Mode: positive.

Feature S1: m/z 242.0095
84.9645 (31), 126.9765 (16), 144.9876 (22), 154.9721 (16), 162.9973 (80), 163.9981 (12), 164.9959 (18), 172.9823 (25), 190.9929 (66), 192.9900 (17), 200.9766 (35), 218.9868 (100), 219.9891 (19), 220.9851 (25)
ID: Reads as inorganic or metal-containing ion. Confidence 0.80. RT 0.3 min.

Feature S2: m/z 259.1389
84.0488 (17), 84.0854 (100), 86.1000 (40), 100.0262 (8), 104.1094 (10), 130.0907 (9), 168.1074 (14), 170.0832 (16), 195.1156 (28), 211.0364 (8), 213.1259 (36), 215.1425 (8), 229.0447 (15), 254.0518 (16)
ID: Tentative composition C10H19N4O4+. This spectrum alone may not be enough to confirm it. Some main peaks are unassigned, so the spectrum may be mixed. RT 0.5 min.

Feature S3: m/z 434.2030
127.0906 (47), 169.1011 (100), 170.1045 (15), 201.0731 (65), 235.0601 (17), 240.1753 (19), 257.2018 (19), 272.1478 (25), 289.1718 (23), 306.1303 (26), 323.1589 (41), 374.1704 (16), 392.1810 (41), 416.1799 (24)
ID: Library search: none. No confident formula. Mass differences fit C6H10O5 to 272.1478. RT 0.9 min.

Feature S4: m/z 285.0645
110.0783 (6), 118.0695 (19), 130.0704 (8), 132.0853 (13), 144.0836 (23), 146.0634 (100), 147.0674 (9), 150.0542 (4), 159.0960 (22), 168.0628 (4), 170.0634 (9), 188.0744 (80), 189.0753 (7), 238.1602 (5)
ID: Tentative composition C11H14N2O5P+. Some main peaks are unassigned, so the spectrum may be mixed. RT 1.3 min.

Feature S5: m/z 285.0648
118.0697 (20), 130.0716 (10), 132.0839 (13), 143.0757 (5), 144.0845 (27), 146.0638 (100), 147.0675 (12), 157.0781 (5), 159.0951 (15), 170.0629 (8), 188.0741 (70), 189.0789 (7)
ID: Tentative composition C11H14N2O5P+. Some main peaks are unassigned, so the spectrum may be mixed. RT 1.3 min.

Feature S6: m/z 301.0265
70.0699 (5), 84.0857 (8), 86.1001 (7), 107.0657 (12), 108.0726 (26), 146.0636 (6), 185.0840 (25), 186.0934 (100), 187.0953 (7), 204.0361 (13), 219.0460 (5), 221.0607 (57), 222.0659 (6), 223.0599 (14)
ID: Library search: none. Candidate ion formulas, none certain: C12H14ClN2OS2+ 0.13. Mass differences fit HPO3 to 221.0607. RT 1.4 min.

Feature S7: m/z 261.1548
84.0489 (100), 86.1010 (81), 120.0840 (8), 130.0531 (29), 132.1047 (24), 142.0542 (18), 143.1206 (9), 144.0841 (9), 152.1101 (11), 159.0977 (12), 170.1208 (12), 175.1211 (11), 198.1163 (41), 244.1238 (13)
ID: Tentative composition C10H21N4O4+. This spectrum alone may not be enough to confirm it. Some main peaks are unassigned, so the spectrum may be mixed. RT 1.9 min.

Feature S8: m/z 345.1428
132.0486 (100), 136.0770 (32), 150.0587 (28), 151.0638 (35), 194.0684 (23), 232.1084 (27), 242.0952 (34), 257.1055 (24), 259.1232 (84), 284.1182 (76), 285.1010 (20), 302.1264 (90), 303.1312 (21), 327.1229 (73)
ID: Reads as metal adduct ion. Confidence 0.53. RT 2.0 min.

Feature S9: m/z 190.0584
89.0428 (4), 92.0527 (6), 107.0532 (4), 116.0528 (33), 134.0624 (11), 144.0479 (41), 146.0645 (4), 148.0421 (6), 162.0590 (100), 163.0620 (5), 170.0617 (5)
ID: Reads as aluminium adduct ion (AlC10H11O2+). Confidence 0.58. RT 2.5 min.

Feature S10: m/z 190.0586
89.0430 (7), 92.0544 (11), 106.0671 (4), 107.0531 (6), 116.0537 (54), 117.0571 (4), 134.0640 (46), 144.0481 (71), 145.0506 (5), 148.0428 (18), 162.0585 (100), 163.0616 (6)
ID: Reads as aluminium adduct ion (AlC10H11O2+). Confidence 0.58. RT 2.6 min.

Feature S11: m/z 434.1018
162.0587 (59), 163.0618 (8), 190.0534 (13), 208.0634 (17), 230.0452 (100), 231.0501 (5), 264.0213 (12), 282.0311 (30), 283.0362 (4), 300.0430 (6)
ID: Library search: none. Candidate ion formulas, none certain: C19H20N3O7S+ 0.09. RT 2.7 min.

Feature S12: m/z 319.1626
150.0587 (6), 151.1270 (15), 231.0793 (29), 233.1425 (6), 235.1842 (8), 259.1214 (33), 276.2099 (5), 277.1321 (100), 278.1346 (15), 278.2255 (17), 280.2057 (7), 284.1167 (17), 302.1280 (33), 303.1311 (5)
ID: Reads as metal adduct ion. Confidence 0.55. RT 2.8 min.

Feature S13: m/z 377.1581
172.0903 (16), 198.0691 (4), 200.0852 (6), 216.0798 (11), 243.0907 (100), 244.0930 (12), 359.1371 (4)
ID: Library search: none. Candidate ion formulas, none certain: C15H25N2O9+ 0.14. RT 3.2 min.

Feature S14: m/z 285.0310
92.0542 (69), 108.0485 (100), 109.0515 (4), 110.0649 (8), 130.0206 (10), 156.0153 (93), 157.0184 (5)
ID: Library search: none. Candidate ion formulas, none certain: C7H14N2O6PS+ 0.08. RT 3.4 min.

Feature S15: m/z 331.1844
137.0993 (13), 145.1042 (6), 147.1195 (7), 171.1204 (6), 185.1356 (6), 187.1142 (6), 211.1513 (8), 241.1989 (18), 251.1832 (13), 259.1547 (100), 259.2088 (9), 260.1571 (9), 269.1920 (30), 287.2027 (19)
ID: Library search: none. Candidate ion formulas, none certain: C19H27N2OS+ 0.10. RT 3.8 min.

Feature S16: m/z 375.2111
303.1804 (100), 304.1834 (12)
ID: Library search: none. Candidate ion formulas, none certain: C21H31N2O2S+ 0.08. RT 3.9 min.

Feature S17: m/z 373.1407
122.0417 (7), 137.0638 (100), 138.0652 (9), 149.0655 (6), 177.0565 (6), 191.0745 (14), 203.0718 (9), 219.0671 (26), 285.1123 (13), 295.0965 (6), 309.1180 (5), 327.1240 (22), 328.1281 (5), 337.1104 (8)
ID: Reads as calcium adduct ion (CaC12H29O10+). Confidence 0.51. RT 4.0 min.

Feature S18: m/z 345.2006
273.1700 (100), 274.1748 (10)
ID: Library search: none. Candidate ion formulas, none certain: C20H29N2OS+ 0.46. RT 4.0 min.

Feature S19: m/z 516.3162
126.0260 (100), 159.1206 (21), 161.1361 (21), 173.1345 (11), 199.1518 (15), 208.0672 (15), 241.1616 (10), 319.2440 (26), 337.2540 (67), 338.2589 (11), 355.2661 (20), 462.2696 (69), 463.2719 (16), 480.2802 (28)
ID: Tentative composition C22H42N7O7+. This spectrum alone may not be enough to confirm it. RT 4.2 min.

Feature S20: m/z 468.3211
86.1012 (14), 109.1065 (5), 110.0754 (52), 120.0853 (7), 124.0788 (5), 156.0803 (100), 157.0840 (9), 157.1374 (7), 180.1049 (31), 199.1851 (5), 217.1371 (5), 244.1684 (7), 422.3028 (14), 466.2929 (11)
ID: Tentative composition C28H42N3O3+. This scan alone may not settle the call. RT 4.2 min.

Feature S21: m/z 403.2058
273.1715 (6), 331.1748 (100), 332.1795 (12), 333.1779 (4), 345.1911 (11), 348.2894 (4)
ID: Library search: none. Candidate ion formulas, none certain: C22H31N2O3S+ 0.12. RT 4.2 min.

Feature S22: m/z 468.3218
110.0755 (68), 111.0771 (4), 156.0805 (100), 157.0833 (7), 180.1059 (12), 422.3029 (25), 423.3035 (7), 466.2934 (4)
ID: Tentative composition C28H42N3O3+. This scan alone may not settle the call. RT 4.3 min.

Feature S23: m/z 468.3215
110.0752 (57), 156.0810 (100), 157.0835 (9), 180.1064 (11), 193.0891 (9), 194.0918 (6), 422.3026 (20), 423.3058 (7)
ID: [M+H]+ of C28H41N3O3; a weak lead is CCC=CCC=CCC=CCC=CCC=CCCCCCC(=O)NC(Cc1ncc[nH]1)C(=O)O or something close to it. This scan alone may not settle the call. Confidence 0.63. RT 4.3 min.
Structure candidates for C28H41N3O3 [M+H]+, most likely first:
CCC=CCC=CCC=CCC=CCC=CCCCCCC(=O)NC(Cc1ncc[nH]1)C(=O)O, p=0.21
none of these, p=0.79
Fragment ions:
m/z 194.0918 C9H12N3O2+
m/z 156.0810 C11H10N+

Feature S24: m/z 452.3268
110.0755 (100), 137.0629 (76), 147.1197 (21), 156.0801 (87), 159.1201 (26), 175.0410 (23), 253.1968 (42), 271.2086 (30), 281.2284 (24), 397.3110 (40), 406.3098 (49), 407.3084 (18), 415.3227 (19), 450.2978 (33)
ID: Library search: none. No confident formula. Mass differences fit CH3NO to 407.3084. RT 4.5 min.

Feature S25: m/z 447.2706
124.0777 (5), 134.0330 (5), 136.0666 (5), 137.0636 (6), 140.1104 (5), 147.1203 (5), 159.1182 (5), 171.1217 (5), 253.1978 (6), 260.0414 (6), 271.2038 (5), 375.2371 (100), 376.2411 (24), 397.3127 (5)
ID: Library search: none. No confident formula. RT 4.6 min.

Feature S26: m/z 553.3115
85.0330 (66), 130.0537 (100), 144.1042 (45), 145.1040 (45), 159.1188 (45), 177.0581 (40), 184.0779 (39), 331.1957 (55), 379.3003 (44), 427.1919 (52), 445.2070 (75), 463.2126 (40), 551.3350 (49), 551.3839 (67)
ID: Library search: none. No confident formula. RT 5.0 min.

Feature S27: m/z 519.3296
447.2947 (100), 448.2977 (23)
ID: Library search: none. Candidate ion formulas, none certain: C25H47N2O9+ 0.20. RT 5.2 min.

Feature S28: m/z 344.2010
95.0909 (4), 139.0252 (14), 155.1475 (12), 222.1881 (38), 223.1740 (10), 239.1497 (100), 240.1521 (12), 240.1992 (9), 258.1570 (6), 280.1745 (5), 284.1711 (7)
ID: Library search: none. Candidate ion formulas, none certain: C16H30N3O3S+ 0.09. RT 5.2 min.

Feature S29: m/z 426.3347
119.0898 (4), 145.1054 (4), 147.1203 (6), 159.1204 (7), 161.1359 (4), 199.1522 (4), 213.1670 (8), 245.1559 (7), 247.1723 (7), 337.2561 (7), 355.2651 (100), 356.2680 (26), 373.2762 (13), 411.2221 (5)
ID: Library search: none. Candidate ion formulas, none certain: C28H44NO2+ 0.10. RT 5.4 min.

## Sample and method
Organism or sample type: Mus musculus
Acquired on: impact
Treatment: uninfected control
Latitude and longitude as deposited: 32.84 N, 117.26 W
Extract: 50% methanol
Health: healthy
Infection phase: post
Material: feces
Method: LC-MS C18 positive ESI, maXis Impact
Time: day 7 post-infection
